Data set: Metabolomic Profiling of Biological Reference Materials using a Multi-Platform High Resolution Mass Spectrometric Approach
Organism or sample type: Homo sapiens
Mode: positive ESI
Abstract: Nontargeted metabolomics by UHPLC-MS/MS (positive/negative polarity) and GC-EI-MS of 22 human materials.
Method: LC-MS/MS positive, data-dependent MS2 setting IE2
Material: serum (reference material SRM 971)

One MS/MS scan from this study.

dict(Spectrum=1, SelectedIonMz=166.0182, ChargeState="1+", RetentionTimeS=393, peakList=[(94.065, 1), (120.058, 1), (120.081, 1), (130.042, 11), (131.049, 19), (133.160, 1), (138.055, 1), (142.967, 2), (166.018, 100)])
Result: Ion formula probably C6H10Cl2N+. (p = 0.72).
Peak assignments: 130.042 C6H9ClN+; 166.018 precursor
